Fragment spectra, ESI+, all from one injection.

{"spectrum": "F1", "pepmass": 689.4760, "MZ": [109.0690,185.1524,221.1455,271.2017,299.2341,309.2172,345.2422,346.2440,357.1442,358.1519,359.1314,387.1527,578.0198,621.4463,622.4151,687.3583,687.4253], "relInt": [0.03,0.14,0.04,0.11,0.06,0.03,1.00,0.21,0.11,0.08,0.03,0.03,0.03,0.04,0.05,0.06,0.13], "assignment": ["","C11H21O2+","","","","","C22H33O3+","","","","","","","","","",""]}
Assignment: Ion formula probably C44H65O6+. A better scan would help confirm this. Estimated probability 0.80. It comes off at 5.3 min.

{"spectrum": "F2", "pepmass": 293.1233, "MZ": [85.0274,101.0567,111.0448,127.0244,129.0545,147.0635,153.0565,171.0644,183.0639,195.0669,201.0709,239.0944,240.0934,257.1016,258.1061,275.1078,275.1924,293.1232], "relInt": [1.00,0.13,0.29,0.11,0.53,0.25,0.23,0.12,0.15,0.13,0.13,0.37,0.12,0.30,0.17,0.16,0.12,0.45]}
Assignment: Ion formula probably C12H21O8+. It comes off at 5.9 min.

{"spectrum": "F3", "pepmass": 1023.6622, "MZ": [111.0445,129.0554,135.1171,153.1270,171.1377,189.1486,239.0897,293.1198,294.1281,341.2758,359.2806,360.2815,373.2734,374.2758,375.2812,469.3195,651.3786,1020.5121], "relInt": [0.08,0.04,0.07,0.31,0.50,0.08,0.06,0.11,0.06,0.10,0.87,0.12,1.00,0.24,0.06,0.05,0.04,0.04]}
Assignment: Small ions: 171.1377 C10H19O2+, 153.1270 C10H17O+, 135.1171 C10H15+. It comes off at 6.0 min.

{"spectrum": "F4", "pepmass": 533.3693, "MZ": [97.0639,135.1171,153.1271,154.1298,163.1475,171.1375,172.1390,181.1580,189.1487,199.1690,200.1719,217.1792,231.2112,369.3016,370.3015,387.3135,388.3178,531.3555], "relInt": [0.09,0.37,0.72,0.07,0.46,1.00,0.07,0.48,0.41,0.94,0.15,0.38,0.06,0.26,0.06,0.46,0.12,0.23], "assignment": ["C6H9O+","C10H15+","C10H17O+","","C12H19+","C10H19O2+","","C12H21O+","C10H21O3+","C12H23O2+","","C12H25O3+","","","","","",""]}
Assignment: Tentatively CCCCCCCCCC(CC(=O)OC(CCCCCCC)CC(=O)O)OC1OC(C)C(O)C(O)C1O or a related isomer (C28H52O9, [M+H]+). Likely class: Fatty Acyls. Estimated probability 0.52. It comes off at 6.5 min.
Candidates for C28H52O9 [M+H]+, with the chance of each: CCCCCCCCCC(CC(=O)OC(CCCCCCC)CC(=O)O)OC1OC(C)C(O)C(O)C1O (26%) | CCCCCCCCCC(CC(=O)O)OC(=O)CC(CCCCCCC)OC1OC(C)C(O)C(O)C1O (18%) | other (56%)

{"spectrum": "F5", "pepmass": 368.2792, "MZ": [83.0118,87.0439,95.0831,100.0386,115.0386,116.0406,132.0655,135.1178,137.1299,237.2208,254.2500,255.2500,308.2612,309.2672,322.2764,336.2549,337.2585,368.2793], "relInt": [0.03,0.06,0.04,0.15,0.61,0.03,0.21,0.03,0.03,0.15,0.07,0.03,0.04,0.04,0.05,0.33,0.07,1.00], "assignment": ["C4H3O2+","C4H7O2+","","C4H6NO2+","C5H7O3+","","C5H10NO3+","","","C16H29O+","","","","","","","","C21H38NO4+ precursor"]}
Assignment: Composition C21H38NO4+; not identified further. A better scan would help confirm this. Estimated probability 0.93. It comes off at 6.6 min.

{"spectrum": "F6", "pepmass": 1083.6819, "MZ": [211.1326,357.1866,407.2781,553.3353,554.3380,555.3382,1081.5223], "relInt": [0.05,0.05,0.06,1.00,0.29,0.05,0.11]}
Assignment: Ion formula probably C56H100NaO18+. Another ion of the same compound would help confirm this. Some main peaks are unassigned, so the spectrum may be mixed. It comes off at 6.7 min.

{"spectrum": "F7", "pepmass": 548.3771, "MZ": [85.0301,129.0534,135.1176,137.1316,147.0639,153.1263,161.1291,171.1379,172.1436,179.1439,189.1499,197.1537,231.2087,232.2108,253.2211,385.2941,471.3004,546.3656], "relInt": [0.12,0.18,0.26,0.18,0.12,0.54,0.25,0.66,0.12,0.55,1.00,0.39,0.65,0.13,0.16,0.48,0.14,0.12], "assignment": ["","C6H9O3+","","C10H17+","C6H11O4+","C10H17O+","","C10H19O2+","","","C13H19N+•","C12H21O2+","","","","C22H41O5+","",""]}
Assignment: Composition C28H54NO9+; not identified further. Likely class: Fatty Acyls. A better scan would help confirm this. Estimated probability 0.97. It comes off at 6.7 min.

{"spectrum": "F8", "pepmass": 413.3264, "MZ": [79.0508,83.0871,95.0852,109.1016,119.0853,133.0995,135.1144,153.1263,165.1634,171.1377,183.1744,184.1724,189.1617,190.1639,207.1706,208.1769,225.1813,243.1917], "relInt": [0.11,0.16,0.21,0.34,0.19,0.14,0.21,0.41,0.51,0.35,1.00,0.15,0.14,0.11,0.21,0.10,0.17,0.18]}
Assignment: Candidate ion formulas, none certain: C24H45O5+ 0.65. Top candidate: [M+H]+ of C24H44O5. Assuming C24H45O5+: assigned ions: 183.1744 C12H23O+, 171.1377 C10H19O2+, 165.1634 C12H21+, 153.1263 C10H17O+, 119.0853 C9H11+, 109.1016 C8H13+, 95.0852 C7H11+. It comes off at 6.7 min.

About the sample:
Organism: Homo sapiens
Acquired on: maXis
Preparation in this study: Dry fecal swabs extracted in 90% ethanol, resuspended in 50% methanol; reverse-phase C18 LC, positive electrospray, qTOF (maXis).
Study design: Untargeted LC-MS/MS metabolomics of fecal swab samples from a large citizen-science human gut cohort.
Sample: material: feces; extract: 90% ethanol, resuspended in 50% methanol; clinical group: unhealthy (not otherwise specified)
Title: AmericanGut3K dataset
MassIVE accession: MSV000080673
